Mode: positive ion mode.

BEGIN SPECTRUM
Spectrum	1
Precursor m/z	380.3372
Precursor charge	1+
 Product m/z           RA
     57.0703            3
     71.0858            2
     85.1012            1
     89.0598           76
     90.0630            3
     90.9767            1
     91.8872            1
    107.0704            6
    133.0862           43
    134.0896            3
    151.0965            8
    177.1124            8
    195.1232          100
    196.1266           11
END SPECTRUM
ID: Tentatively 3,6,9,12-Tetraoxatetracosan-1-ol, CCCCCCCCCCCCOCCOCCOCCOCCO or a related isomer (C20H42O5, [M+NH4]+). Eluted at 355 s.
Peak assignments: 107.0704 C4H11O3+; 151.0965 C6H15O4+; 195.1232 C8H19O5+ (C12H27N lost)
Ranked candidates for C20H42O5 [M+NH4]+: 3,6,9,12-Tetraoxatetracosan-1-ol, CCCCCCCCCCCCOCCOCCOCCOCCO, p=69%; 2-[2-[2-(2-dodecan-2-yloxyethoxy)ethoxy]ethoxy]ethanol, CCCCCCCCCCC(C)OCCOCCOCCOCCO, p=9%; 2-[2-[2-(2-dodecan-3-yloxyethoxy)ethoxy]ethoxy]ethanol, CCCCCCCCCC(CC)OCCOCCOCCOCCO, p=6%; none of these, p=16%

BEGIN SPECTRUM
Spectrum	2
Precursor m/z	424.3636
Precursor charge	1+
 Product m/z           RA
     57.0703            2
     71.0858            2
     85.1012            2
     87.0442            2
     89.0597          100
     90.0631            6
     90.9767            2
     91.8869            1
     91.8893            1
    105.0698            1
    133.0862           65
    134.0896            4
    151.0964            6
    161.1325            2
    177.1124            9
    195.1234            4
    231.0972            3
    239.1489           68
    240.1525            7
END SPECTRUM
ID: [M+NH4]+ of C22H46O6; probably Laureth-5, CCCCCCCCCCCCOCCOCCOCCOCCOCCO or a near isomer. Class: Organooxygen compounds. Eluted at 354 s.
Peak assignments: 151.0964 C6H15O4+; 195.1234 C8H19O5+; 239.1489 C10H23O6+ (C12H27N lost)
Ranked candidates for C22H46O6 [M+NH4]+: Laureth-5, CCCCCCCCCCCCOCCOCCOCCOCCOCCO, p=49%; CCCCCCCCCCC(C)OCCOCCOCCOCCOCCO, p=17%; CCCCCCCCCC(CC)OCCOCCOCCOCCOCCO, p=9%; CCCCCCCC(CCCC)OCCOCCOCCOCCOCCO, p=4%; none of these, p=21%

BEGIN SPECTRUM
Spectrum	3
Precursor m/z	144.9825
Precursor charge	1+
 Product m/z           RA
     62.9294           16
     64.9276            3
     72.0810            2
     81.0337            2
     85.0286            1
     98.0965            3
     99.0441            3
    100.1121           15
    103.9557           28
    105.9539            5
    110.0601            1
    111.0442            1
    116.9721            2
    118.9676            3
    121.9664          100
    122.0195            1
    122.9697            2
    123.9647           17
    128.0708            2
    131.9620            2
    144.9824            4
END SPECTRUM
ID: Likely inorganic or metal-containing ion. Eluted at 355 s.

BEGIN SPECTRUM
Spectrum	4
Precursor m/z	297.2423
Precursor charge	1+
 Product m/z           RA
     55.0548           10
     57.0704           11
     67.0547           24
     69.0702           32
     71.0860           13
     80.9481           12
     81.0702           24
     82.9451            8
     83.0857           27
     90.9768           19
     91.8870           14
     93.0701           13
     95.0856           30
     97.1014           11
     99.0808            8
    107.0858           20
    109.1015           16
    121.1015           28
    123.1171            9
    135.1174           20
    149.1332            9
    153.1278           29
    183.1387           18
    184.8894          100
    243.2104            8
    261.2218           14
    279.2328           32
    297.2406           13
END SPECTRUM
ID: Composition C18H33O3+; not identified further. Eluted at 350 s.
Peak assignments: 55.0548 C4H7+; 57.0704 C4H9+; 67.0547 C5H7+; 69.0702 C5H9+; 71.0860 C5H11+; 81.0702 C6H9+; 83.0857 C6H11+; 93.0701 C7H9+; 95.0856 C7H11+; 97.1014 C7H13+; 99.0808 C6H11O+ (C12H22O2 lost); 107.0858 C8H11+ (C10H22O3 lost); 109.1015 C8H13+ (C10H20O3 lost); 121.1015 C9H13+ (C9H20O3 lost); 123.1171 C9H15+ (C9H18O3 lost); 135.1174 C10H15+ (C8H18O3 lost); 149.1332 C11H17+ (C7H16O3 lost); 153.1278 C10H17O+ (C8H16O2 lost); 183.1387 C11H19O2+ (C7H14O lost); 243.2104 C18H27+ (3 H2O lost); 261.2218 C18H29O+ (2 H2O lost); 279.2328 C18H31O2+ (H2O lost); 297.2406 C18H33O3+ precursor

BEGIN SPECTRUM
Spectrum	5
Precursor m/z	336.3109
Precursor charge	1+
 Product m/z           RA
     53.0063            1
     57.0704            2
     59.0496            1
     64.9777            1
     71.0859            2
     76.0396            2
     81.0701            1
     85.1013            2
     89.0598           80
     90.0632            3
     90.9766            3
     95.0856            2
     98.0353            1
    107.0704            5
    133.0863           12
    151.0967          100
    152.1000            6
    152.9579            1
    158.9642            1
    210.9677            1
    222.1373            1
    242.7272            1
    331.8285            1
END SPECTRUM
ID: [M+NH4]+ of C18H38O4; probably Triethylene Glycol Monododecyl Ether, CCCCCCCCCCCCOCCOCCOCCO or a near isomer. Class: Organooxygen compounds. Eluted at 356 s.
Peak assignments: 107.0704 C4H11O3+; 151.0967 C6H15O4+ (C12H27N lost)
Ranked candidates for C18H38O4 [M+NH4]+: Triethylene Glycol Monododecyl Ether, CCCCCCCCCCCCOCCOCCOCCO, p=78%; 2-[2-(2-dodecan-2-yloxyethoxy)ethoxy]ethanol, CCCCCCCCCCC(C)OCCOCCOCCO, p=5%; 2-[2-(2-dodecan-3-yloxyethoxy)ethoxy]ethanol, CCCCCCCCCC(CC)OCCOCCOCCO, p=4%; none of these, p=13%

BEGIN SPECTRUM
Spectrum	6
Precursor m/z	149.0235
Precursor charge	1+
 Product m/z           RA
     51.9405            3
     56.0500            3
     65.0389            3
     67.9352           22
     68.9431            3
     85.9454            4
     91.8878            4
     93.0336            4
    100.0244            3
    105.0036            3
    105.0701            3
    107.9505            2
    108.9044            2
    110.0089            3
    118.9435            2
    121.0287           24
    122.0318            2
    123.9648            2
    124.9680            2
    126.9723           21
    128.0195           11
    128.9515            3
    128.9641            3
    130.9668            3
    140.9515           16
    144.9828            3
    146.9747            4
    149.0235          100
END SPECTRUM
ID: Composition C8H5O3+; not identified further. Eluted at 342 s.

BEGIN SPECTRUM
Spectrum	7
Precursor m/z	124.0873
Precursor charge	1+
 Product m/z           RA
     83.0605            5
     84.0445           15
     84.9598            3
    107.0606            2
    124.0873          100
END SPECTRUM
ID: Ion formula probably C6H10N3+. Eluted at 357 s.

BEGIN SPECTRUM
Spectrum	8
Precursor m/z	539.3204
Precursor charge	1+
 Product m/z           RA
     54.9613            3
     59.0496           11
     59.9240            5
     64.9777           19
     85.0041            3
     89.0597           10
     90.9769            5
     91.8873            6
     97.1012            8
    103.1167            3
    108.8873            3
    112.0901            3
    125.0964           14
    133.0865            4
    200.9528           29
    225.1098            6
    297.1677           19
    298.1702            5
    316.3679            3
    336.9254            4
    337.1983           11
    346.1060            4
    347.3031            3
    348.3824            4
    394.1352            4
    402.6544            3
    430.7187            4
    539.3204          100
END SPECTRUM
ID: Ion formula probably C27H48NaO9+. This ion alone may not settle the call. Eluted at 345 s.

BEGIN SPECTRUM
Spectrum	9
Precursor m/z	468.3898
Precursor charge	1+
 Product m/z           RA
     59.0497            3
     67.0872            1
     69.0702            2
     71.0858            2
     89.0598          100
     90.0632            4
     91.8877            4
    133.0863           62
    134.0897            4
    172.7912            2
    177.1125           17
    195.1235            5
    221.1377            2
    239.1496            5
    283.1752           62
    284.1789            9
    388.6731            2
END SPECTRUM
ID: C24H54NO7+; most likely C24H50O7 as [M+NH4]+. No structure assigned. Eluted at 353 s.
Peak assignments: 195.1235 C8H19O5+; 239.1496 C10H23O6+; 283.1752 C12H27O7+ (C12H27N lost)
Ranked candidates for C24H50O7 [M+NH4]+: Hexaethylene glycol monododecyl ether, CCCCCCCCCCCCOCCOCCOCCOCCOCCOCCO, p=15%; CCCCCCCCCCC(C)OCCOCCOCCOCCOCCOCCO (in silico), p=5%; CCCCCCCC(CCCC)OCCOCCOCCOCCOCCOCCO, p=4%; none of these, p=76%

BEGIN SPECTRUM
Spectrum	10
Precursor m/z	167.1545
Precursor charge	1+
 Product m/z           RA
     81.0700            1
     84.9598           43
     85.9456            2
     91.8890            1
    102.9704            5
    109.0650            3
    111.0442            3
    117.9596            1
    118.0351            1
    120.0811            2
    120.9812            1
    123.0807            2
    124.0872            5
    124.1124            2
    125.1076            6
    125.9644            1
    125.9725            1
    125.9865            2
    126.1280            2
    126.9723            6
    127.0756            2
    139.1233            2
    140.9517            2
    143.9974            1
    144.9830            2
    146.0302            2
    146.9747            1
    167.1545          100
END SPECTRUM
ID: Ion formula probably C10H19N2+. This spectrum alone may not be enough to confirm it. Eluted at 346 s.

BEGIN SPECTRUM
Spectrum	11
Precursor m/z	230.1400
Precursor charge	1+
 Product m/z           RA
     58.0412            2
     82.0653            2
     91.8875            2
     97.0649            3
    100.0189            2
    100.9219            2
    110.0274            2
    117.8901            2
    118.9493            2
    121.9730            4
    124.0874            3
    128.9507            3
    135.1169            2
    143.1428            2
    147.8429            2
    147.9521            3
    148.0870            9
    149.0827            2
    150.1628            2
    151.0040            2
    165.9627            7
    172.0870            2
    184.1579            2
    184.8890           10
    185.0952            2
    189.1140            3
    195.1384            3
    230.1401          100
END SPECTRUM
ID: Ion formula probably C12H16N5+. This scan alone may not settle the call. Eluted at 349 s.

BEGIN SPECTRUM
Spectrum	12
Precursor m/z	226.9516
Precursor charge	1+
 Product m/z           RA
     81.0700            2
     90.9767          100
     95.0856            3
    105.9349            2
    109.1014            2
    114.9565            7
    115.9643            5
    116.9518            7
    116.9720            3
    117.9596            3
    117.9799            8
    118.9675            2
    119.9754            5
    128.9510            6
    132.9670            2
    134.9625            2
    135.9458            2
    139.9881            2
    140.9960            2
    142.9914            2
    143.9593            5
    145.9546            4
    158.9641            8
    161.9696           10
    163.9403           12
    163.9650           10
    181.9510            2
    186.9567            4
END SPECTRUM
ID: Likely inorganic or metal-containing ion. Eluted at 352 s.

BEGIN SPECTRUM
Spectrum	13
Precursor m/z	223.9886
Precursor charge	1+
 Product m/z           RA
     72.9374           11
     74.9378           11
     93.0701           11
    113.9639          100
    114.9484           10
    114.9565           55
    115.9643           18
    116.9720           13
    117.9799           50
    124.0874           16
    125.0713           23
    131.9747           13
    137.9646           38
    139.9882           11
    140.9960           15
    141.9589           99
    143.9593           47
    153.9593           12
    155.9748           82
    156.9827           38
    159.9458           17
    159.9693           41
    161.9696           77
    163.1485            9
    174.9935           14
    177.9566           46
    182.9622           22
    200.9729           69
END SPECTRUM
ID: Likely inorganic or metal-containing ion. Eluted at 358 s.

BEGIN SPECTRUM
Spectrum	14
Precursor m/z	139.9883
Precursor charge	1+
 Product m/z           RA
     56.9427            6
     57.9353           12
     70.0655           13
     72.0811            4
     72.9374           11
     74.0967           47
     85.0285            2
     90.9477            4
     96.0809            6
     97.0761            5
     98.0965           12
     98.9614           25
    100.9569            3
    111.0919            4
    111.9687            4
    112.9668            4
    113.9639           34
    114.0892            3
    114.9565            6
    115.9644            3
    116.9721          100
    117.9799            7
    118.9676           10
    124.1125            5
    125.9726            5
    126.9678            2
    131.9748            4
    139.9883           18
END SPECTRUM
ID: Likely inorganic or metal-containing ion. Eluted at 348 s.

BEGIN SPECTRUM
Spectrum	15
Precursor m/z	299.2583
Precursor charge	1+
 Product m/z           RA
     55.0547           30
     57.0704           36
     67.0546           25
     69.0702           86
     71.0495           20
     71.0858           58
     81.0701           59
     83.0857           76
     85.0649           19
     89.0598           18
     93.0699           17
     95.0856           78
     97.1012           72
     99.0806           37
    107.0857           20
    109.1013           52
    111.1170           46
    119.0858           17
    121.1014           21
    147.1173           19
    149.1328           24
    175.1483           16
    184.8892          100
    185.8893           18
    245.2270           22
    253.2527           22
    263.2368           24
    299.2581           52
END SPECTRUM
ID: Composition C18H35O3+; not identified further. Eluted at 357 s.
Peak assignments: 55.0547 C4H7+; 57.0704 C4H9+; 67.0546 C5H7+; 69.0702 C5H9+; 71.0495 C4H7O+; 71.0858 C5H11+; 81.0701 C6H9+; 83.0857 C6H11+; 85.0649 C5H9O+; 93.0699 C7H9+; 95.0856 C7H11+; 97.1012 C7H13+; 99.0806 C6H11O+; 107.0857 C8H11+ (C10H24O3 lost); 109.1013 C8H13+ (C10H22O3 lost); 111.1170 C8H15+ (C10H20O3 lost); 119.0858 C9H11+ (C9H24O3 lost); 121.1014 C9H13+ (C9H22O3 lost); 147.1173 C11H15+ (C7H20O3 lost); 149.1328 C11H17+ (C7H18O3 lost); 245.2270 C18H29+ (3 H2O lost); 253.2527 C17H33O+ (CH2O2 lost); 263.2368 C18H31O+ (2 H2O lost); 299.2581 C18H35O3+ precursor

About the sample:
Organism or sample type: Homo sapiens
Acquired on: Q Exactive
Study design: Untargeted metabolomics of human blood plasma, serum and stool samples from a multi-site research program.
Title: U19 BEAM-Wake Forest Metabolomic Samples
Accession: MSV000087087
